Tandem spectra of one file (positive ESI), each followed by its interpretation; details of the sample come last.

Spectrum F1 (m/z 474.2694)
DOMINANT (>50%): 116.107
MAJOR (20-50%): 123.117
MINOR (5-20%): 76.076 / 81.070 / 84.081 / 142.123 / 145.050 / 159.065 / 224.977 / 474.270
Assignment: Best ion formula, uncertain: C23H40NO9+. Retention time: 133 s.
Peak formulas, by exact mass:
  474.270: precursor
  159.065: C7H11O4+
  145.050: C6H9O4+
  142.123: C8H16NO+
  123.117: C9H15+
  116.107: C6H14NO+
  84.081: C5H10N+
  81.070: C6H9+
  76.076: C3H10NO+

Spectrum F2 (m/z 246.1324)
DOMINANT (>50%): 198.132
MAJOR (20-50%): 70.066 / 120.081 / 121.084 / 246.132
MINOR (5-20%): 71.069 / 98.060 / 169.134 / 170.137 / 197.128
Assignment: By mass alone: 169.134 C9H17N2O+, 120.081 C8H10N+, 98.060 C5H8NO+, 70.066 C4H8N+. Possible markers: 120.081 (phenylalanine immonium), 70.066 (proline immonium). Retention time: 140 s.

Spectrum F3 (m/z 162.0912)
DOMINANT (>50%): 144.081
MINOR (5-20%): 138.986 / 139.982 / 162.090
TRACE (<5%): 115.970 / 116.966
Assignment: Likely formula C10H11NO ([M+H]+, ion C10H12NO+). Retention time: 146 s.
Peak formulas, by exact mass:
  162.090: precursor
  144.081: C10H10N+ loss of H2O
Chance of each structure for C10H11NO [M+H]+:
  Indole-3-ethanol, OCCc1c[nH]c2ccccc12 0.34
  Dereplicator Identification - Pediculine, CC1C=C(CO)c2ccncc21 0.09
  not listed 0.57

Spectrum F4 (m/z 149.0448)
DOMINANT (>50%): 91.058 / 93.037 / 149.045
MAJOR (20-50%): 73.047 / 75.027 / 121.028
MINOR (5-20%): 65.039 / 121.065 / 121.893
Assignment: Unassigned. Retention time: 152 s.

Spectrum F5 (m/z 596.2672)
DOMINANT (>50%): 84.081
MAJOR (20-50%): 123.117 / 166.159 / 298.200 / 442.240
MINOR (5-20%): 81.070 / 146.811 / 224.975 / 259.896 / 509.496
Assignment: Best ion formula, uncertain: C27H43NNaO12+. This ion alone may not settle the call. Retention time: 155 s.
Peak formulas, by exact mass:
  442.240: C20H37NNaO8+
  298.200: C14H29NNaO4+
  166.159: C11H20N+
  123.117: C9H15+
  84.081: C5H10N+
  81.070: C6H9+

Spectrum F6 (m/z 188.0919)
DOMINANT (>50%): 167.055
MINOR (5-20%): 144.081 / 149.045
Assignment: Likely siloxane background ion. Retention time: 164 s.

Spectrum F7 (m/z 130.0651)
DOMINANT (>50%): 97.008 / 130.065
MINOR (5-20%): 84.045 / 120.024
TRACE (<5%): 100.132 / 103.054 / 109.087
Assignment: Composition C9H8N+; not identified further. This scan alone may not settle the call. Retention time: 166 s.

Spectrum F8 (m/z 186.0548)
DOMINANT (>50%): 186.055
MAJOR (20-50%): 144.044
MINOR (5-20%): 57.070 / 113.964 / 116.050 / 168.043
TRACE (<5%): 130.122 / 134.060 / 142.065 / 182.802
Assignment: Composition C11H8NO2+; not identified further. This scan alone may not settle the call. Retention time: 168 s.
Peak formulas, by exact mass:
  186.055: precursor
  144.044: C9H6NO+ loss of C2H2O
  142.065: C10H8N+ loss of CO2
  116.050: C8H6N+ loss of C3H2O2

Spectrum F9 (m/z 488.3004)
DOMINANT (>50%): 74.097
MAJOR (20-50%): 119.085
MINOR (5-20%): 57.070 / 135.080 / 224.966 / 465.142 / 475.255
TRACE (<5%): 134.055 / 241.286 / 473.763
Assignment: Tentative formulas, best first: C28H42NO6+, score 0.68. Under C28H42NO6+: peaks explained: 135.080 C9H11O+, 119.085 C9H11+, 74.097 C4H12N+, 57.070 C4H9+. Retention time: 169 s.

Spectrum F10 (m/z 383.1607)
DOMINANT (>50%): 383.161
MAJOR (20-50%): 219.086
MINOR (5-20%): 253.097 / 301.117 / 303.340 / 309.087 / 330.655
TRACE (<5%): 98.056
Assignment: Composition C16H28N2NaO5S+; not identified further. This ion alone may not settle the call. Retention time: 173 s.

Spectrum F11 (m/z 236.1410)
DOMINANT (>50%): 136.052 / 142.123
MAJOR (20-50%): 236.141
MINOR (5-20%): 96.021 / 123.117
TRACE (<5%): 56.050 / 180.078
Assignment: By mass alone: 142.123 C8H16NO+, 123.117 C9H15+. Retention time: 175 s.

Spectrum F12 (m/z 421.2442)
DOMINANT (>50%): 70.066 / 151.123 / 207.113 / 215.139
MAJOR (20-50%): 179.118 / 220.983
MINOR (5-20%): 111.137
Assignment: Likely formula C21H32N4O5 ([M+H]+, ion C21H33N4O5+). Class: Carboxylic acids and derivatives. Retention time: 182 s.
Peak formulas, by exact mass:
  215.139: C10H19N2O3+
  207.113: C11H15N2O2+
  179.118: C10H15N2O+
  151.123: C9H15N2+
  70.066: C4H8N+

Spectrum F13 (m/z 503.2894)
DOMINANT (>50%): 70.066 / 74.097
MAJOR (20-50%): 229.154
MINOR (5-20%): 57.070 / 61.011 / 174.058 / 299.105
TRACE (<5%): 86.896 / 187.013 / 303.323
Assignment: By mass alone: 74.097 C4H12N+, 70.066 C4H8N+. Possible markers: 70.066 (proline immonium). Retention time: 185 s.

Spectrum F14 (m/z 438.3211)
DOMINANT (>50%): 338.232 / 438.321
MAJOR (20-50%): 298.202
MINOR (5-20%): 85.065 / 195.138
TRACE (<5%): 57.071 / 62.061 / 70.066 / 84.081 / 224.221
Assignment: Tentative formulas, best first: C25H44NO5+, score 0.88. Under C25H44NO5+: peaks explained: 338.232 C19H32NO4+, 298.202 C16H28NO4+, 195.138 C12H19O2+, 85.065 C5H9O+. Retention time: 187 s.

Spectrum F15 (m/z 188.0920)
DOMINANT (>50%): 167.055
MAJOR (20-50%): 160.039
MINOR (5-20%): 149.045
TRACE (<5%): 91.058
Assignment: Likely siloxane background ion. Retention time: 192 s.

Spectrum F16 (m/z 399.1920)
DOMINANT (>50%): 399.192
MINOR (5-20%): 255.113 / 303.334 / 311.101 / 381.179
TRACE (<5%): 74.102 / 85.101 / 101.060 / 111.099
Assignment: By mass alone: 101.060 C5H9O2+, 85.101 C6H13+. Retention time: 201 s.

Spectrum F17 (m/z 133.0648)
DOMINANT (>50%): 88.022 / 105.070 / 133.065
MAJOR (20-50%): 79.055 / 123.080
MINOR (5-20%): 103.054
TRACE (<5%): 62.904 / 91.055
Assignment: Composition C9H9O+; not identified further. Retention time: 206 s.
Peak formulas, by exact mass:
  133.065: precursor
  105.070: C8H9+ loss of CO
  103.054: C8H7+ loss of CH2O
  79.055: C6H7+ loss of C3H2O

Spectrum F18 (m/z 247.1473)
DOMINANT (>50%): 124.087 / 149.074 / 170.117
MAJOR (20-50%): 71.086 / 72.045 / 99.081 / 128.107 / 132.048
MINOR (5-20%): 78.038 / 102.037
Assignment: [M+H]+ of C11H22N2O2S; best candidate, uncertain: CC(C)(C)CC(=O)NCCC(=O)NCCS. Retention time: 212 s.
Peak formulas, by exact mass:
  170.117: C9H16NO2+ loss of C2H7NS
  149.074: C5H13N2OS+ loss of C6H10O
  132.048: C5H10NOS+
  128.107: C7H14NO+
  102.037: C4H8NS+
  99.081: C6H11O+
  78.038: C2H8NS+
  72.045: C3H6NO+
  71.086: C5H11+
Chance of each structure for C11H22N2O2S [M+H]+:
  CC(C)(C)CC(=O)NCCC(=O)NCCS 0.58
  not listed 0.42

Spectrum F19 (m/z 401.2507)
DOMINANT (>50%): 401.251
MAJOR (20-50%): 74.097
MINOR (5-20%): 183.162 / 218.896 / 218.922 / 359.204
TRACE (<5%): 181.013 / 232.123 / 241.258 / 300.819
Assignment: Mass differences fit C3H6 to 359.204. By mass alone: 74.097 C4H12N+. Retention time: 214 s.

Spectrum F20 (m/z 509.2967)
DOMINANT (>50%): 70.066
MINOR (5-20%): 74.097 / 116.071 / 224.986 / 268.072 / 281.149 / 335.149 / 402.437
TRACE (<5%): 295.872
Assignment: Likely formula C25H40N4O7 ([M+H]+, ion C25H41N4O7+). This ion alone may not settle the call. Retention time: 214 s.
Peak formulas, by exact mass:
  335.149: C18H23O6+
  281.149: C14H21N2O4+
  268.072: C14H10N3O3+
  116.071: C5H10NO2+
  74.097: C4H12N+
  70.066: C4H8N+

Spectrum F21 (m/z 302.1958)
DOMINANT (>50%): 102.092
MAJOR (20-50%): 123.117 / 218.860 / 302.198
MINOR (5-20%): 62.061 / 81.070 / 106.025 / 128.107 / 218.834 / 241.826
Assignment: Tentatively CC1(C)CC(OC(=O)CCC(=O)O)CC(C)(C)N1CCO or a related isomer (C15H27NO5, [M+H]+). Retention time: 216 s.
Peak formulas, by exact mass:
  302.198: precursor
  128.107: C7H14NO+
  123.117: C9H15+
  102.092: C5H12NO+
  81.070: C6H9+
  62.061: C2H8NO+
Chance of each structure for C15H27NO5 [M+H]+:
  CC1(C)CC(OC(=O)CCC(=O)O)CC(C)(C)N1CCO 0.40
  not listed 0.60

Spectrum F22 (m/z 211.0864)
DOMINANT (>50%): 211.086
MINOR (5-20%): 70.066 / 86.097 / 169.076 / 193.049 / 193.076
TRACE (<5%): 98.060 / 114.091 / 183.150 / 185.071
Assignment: Composition C13H11N2O+; not identified further. Retention time: 219 s.

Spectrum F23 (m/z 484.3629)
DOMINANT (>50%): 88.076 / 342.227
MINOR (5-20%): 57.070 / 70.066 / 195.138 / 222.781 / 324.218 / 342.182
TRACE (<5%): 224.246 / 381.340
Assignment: Best ion formula, uncertain: C27H50NO6+. Retention time: 233 s.
Peak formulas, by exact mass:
  342.227: C18H32NO5+
  324.218: C18H30NO4+
  195.138: C12H19O2+
  88.076: C4H10NO+
  70.066: C4H8N+
  57.070: C4H9+

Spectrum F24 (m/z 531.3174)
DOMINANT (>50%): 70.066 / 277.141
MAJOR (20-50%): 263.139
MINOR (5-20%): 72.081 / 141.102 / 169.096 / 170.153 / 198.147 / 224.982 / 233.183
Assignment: By mass alone: 72.081 C4H10N+, 70.066 C4H8N+. Possible markers: 70.066 (proline immonium). Retention time: 242 s.

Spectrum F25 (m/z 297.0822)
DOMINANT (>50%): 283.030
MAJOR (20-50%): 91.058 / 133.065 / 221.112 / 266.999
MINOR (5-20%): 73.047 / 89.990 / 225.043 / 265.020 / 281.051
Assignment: Likely metal adduct ion. Retention time: 245 s.

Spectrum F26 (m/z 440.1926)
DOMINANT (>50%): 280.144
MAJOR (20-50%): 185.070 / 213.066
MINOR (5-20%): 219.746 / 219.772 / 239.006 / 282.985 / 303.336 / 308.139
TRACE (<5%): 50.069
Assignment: Best ion formula, uncertain: C22H26N5O5+. Class: Carboxylic acids and derivatives. Retention time: 246 s.
Peak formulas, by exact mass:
  308.139: C18H18N3O2+
  280.144: C17H18N3O+
  213.066: C12H9N2O2+
  185.070: C11H9N2O+

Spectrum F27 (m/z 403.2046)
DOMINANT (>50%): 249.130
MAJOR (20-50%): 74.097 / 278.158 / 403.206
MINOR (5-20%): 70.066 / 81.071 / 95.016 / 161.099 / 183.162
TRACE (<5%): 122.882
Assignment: By mass alone: 74.097 C4H12N+, 70.066 C4H8N+. Possible markers: 70.066 (proline immonium). Retention time: 246 s.

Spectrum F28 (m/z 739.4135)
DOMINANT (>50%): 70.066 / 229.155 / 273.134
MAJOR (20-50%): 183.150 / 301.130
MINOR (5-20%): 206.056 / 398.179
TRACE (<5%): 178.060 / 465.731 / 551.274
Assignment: Likely formula C37H54N8O8 ([M+H]+, ion C37H55N8O8+). Retention time: 249 s.
Peak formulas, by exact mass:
  398.179: C15H24N7O6+
  301.130: C15H17N4O3+
  229.155: C11H21N2O3+
  206.056: C9H8N3O3+
  183.150: C10H19N2O+
  70.066: C4H8N+

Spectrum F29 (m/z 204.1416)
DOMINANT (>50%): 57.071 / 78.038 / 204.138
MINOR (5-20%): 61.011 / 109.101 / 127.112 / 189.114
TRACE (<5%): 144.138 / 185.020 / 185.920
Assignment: By mass alone: 144.138 C8H18NO+, 127.112 C8H15O+. Retention time: 251 s.

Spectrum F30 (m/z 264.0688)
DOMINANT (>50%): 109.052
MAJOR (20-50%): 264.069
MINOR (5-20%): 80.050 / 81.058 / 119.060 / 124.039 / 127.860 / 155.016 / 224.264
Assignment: Likely formula C13H13NO3S ([M+H]+, ion C13H14NO3S+). Class: Benzene and substituted derivatives. Retention time: 254 s.
Peak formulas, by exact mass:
  264.069: precursor
  155.016: C7H7O2S+
  124.039: C6H6NO2+
  109.052: C6H7NO+•
  80.050: C5H6N+
Chance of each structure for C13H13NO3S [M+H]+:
  (3-aminophenyl) 4-methylbenzenesulfonate, Cc1ccc(S(=O)(=O)Oc2cccc(N)c2)cc1 0.06
  N-(3-hydroxyphenyl)-4-methylbenzenesulfonamide, Cc1ccc(S(=O)(=O)Nc2cccc(O)c2)cc1 0.04
  not listed 0.90

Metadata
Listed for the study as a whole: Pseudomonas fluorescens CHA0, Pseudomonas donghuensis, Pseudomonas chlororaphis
Acquired on: Q Exactive HF
Preparation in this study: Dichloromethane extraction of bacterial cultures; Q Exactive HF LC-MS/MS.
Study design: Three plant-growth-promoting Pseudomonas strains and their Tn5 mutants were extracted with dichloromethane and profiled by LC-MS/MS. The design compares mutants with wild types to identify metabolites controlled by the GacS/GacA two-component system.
Extract: dichloromethane
Dataset: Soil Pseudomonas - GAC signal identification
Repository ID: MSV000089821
